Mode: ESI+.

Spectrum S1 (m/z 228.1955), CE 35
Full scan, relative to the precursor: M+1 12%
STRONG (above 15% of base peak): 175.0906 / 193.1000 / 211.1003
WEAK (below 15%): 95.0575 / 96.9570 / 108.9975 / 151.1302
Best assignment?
Ion formula probably C13H26NO2+. This scan alone may not settle the call. Much of the strong signal is not assigned to this ion. Eluted at 70.7 min.

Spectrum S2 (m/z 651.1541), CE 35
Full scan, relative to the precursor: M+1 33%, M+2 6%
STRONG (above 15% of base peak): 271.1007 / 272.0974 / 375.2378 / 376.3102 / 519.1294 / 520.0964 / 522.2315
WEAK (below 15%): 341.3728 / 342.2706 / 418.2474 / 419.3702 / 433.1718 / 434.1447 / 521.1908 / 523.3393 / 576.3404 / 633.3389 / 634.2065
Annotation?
Composition C29H31O17+; not identified further. This scan alone may not settle the call. Much of the strong signal is not assigned to this ion. Eluted at 70.8 min.

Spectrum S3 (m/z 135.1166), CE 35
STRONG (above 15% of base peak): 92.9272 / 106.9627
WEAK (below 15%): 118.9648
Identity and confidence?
Composition C10H15+; not identified further. This scan alone may not settle the call. Much of the strong signal is not assigned to this ion. The spectrum may be mixed. Eluted at 70.8 min.

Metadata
Listed for the study as a whole: Petroselinum crispum, blank sample
MS platform: LTQ-FT (Thermo Fisher Scientific)
Sample metadata: organism: Petroselinum crispum; cultivar: Paramount; treatment: greenhouse grown, 34S labeled
Title: LC-MS analysis of parsley
